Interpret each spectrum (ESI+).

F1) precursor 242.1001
- abundant (over 25%): 242.0999 [precursor]
- less abundant (5 to 25%): 201.0732 [C7H14NaO5+ loss of C2H3N]
- low abundance (up to 5%): 96.0808 [C6H10N+ loss of C3H7NaO5], 98.0600 [C5H8NO+ loss of C4H9NaO4], 107.0858 [C8H11+ loss of CH6NNaO5], 140.0704 [C7H10NO2+ loss of C2H7NaO3], 150.0548 [C8H8NO2+ loss of CH9NaO3], 152.0706 [C8H10NO2+ loss of CH7NaO3], 168.1386, 182.0813 [C9H12NO3+ loss of H5NaO2], 182.1169, 184.0968 [C9H14NO3+ loss of H3NaO2], 196.1330, 197.1281, 210.0762, 224.0909, 224.1286, 224.1646
-> Ion formula probably C9H17NNaO5+. RT 104 s.

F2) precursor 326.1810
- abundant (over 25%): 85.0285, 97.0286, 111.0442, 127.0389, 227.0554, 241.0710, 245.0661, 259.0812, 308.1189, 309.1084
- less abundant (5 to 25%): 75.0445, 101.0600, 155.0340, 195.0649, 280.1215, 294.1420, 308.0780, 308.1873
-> By mass alone: 111.0442 C6H7O2+, 101.0600 C5H9O2+, 97.0286 C5H5O2+, 85.0285 C4H5O2+, 75.0445 C3H7O2+. RT 104 s.

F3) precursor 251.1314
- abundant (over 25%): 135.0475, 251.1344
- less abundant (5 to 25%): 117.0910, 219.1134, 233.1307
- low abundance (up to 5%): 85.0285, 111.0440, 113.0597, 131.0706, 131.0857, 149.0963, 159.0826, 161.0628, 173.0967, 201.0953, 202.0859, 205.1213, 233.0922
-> Candidate ion formulas, none certain: C11H23O4S+ (score 0.31, explains 61%). By mass alone: 117.0910 C6H13O2+. RT 106 s.

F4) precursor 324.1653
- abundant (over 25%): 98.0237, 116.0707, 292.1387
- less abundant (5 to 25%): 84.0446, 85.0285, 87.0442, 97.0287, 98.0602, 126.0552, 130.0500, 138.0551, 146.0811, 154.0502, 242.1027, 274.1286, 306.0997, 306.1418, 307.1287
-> Candidate ion formulas, none certain: C13H26NO8+ (score 0.70, explains 87%). Under C13H26NO8+: main product ions: 292.1387 C12H22NO7+, 274.1286 C12H20NO6+, 242.1027 C11H16NO5+, 154.0502 C7H8NO3+, 97.0287 C5H5O2+, 87.0442 C4H7O2+, 85.0285 C4H5O2+. Neutral losses: CH4O to 292.1387. RT 106 s.

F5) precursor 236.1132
- abundant (over 25%): 159.0654 [C7H11O4+ loss of C2H7NO2]
- less abundant (5 to 25%): 218.1185
- low abundance (up to 5%): 99.0442, 117.0547 [C5H9O3+ loss of C4H9NO3], 126.0553, 186.0761
-> Likely triacetin, CC(=O)OCC(COC(C)=O)OC(C)=O (C9H14O6, [M+NH4]+). RT 108 s.
Ranked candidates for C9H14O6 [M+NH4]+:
  triacetin, CC(=O)OCC(COC(C)=O)OC(C)=O: 80%
  1,1-diacetyloxypropan-2-yl acetate, CC(=O)OC(C)C(OC(C)=O)OC(C)=O: 4%
  something else: 16%

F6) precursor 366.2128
- abundant (over 25%): 83.0494 [C5H7O+], 111.0442 [C6H7O2+], 128.0707 [C6H10NO2+], 170.0813 [C8H12NO3+ loss of C8H20O5], 188.0916 [C8H14NO4+ loss of C8H18O4], 366.2108 [precursor]
- less abundant (5 to 25%): 85.0286 [C4H5O2+], 88.0760 [C4H10NO+], 99.0442 [C5H7O2+], 110.0604 [C6H8NO+], 113.0597 [C6H9O2+], 126.0550 [C6H8NO2+], 129.0547 [C6H9O3+], 132.1021 [C6H14NO2+], 152.0711 [C8H10NO2+], 174.1127 [C8H16NO3+ loss of C8H16O5], 179.0342 [C9H7O4+ loss of C7H25NO4], 188.1283 [C9H18NO3+ loss of C7H14O5]
-> Ion C16H32NO8+, likely [M+H]+ of C16H31NO8; structure open. RT 110 s.

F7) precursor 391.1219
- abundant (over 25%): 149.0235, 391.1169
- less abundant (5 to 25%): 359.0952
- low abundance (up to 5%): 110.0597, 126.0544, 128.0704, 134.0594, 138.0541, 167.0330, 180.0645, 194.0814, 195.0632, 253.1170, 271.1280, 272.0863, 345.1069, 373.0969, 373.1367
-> Neutral losses: CH4O to 359.0952. By mass alone: 110.0597 C6H8NO+. RT 110 s.

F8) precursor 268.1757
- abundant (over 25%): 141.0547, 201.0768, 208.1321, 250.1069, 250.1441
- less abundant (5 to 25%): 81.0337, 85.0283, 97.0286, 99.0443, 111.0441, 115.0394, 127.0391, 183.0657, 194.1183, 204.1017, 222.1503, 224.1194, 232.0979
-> The ion is C11H26NO6+. This scan alone may not settle the call. RT 112 s.

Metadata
Source given for the study: Coral reef
Material: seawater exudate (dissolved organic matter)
Setting: coral reef, Mo'orea (mesocosm incubation)
Dataset: IIN - Coral Reef Metabolites Moorea
